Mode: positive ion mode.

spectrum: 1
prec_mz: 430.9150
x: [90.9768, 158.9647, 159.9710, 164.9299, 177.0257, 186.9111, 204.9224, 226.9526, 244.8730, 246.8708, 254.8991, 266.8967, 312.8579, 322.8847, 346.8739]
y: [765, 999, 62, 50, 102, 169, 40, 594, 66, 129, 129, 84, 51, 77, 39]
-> Likely salt cluster ion: C6H6O12Na7+. Confidence 0.84. RT = 0.2 min

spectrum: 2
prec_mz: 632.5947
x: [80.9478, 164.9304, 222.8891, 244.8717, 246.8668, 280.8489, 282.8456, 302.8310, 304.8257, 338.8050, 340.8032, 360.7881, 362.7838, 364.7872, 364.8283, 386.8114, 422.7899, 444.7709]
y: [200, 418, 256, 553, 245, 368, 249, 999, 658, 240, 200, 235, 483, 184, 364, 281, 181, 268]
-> Reads as inorganic or metal-containing ion. Confidence 0.80. RT = 0.3 min

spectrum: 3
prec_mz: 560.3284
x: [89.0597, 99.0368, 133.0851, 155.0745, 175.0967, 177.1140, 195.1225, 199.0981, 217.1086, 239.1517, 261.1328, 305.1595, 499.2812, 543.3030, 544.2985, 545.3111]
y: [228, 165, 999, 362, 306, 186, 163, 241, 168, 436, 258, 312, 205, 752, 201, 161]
assignment: ["C4H9O2+", null, null, null, "C8H15O4+", "C11H15NO+•", "C8H19O5+", "C13H13NO+•", "C13H15NO2+•", "C13H21NO3+•", "C12H21O6+", "C14H25O7+", null, "C24H47O13+", "C23H46NO13+", null]
-> Tentative composition C24H50NO13+. Confidence 0.54. RT = 3.2 min

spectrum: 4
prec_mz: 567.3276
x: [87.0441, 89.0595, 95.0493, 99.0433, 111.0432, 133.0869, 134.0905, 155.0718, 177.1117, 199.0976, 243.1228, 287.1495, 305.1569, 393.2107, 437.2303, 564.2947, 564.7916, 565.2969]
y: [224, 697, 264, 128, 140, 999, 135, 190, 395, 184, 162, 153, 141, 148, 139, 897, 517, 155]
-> By mass alone: 95.0493 C6H7O+, 89.0595 C4H9O2+, 87.0441 C4H7O2+. Often a marker: 89.0595 (polyethylene glycol unit); isomers are possible. Formula: undetermined. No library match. RT = 3.8 min

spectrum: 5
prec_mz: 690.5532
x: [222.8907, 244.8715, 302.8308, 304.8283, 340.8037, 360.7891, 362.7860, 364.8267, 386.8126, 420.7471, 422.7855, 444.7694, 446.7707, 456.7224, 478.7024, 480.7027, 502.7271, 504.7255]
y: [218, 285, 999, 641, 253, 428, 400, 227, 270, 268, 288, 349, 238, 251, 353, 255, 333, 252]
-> Reads as inorganic or metal-containing ion. Confidence 0.80. RT = 0.3 min

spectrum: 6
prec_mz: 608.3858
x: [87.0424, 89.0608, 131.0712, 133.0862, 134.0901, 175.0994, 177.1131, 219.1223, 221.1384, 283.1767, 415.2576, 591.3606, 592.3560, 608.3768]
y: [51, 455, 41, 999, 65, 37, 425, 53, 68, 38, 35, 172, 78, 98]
assignment: [null, null, null, null, null, null, "C8H17O4+ (piece *CCOCCOCCOCCO)", "C10H19O5+", "C10H21O5+ (piece *CCOCCOCCOCCOCCO)", null, null, "C26H55O14+", "C25H54NO14+", null]
-> Likely HO-PEG13-OH, OCCOCCOCCOCCOCCOCCOCCOCCOCCOCCOCCOCCOCCO (C26H54O14, [M+NH4]+). Likely class: Organooxygen compounds. Confidence 0.84. RT = 3.4 min.
Chance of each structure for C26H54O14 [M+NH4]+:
- HO-PEG13-OH, OCCOCCOCCOCCOCCOCCOCCOCCOCCOCCOCCOCCOCCO: 84%
- not listed: 16%

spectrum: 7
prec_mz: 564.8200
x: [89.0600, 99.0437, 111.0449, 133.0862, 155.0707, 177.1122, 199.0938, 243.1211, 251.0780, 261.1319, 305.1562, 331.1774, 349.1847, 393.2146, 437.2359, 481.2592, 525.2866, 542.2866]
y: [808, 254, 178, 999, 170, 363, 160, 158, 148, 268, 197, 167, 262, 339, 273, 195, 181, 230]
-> By mass alone: 155.0707 C8H11O3+, 111.0449 C6H7O2+, 89.0600 C4H9O2+. Often a marker: 89.0600 (polyethylene glycol unit); isomers are possible. Formula: undetermined. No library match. RT = 3.7 min

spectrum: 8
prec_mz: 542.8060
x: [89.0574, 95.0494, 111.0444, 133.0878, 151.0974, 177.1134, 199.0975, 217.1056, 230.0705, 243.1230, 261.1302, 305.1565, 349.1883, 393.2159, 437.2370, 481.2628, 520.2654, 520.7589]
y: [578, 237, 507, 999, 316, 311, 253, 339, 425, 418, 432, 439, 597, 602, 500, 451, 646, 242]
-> By mass alone: 111.0444 C6H7O2+, 95.0494 C6H7O+. Formula: undetermined. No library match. RT = 3.7 min

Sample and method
Sample origin: Leptospira
Mass spectrometer: maXis
Medium: medium with vitamin B12
Strain: Paris
Method: C18 LC-MS/MS positive mode, maXis
Data set: Leptospira-media-test
Keywords: Leptospira media
Repository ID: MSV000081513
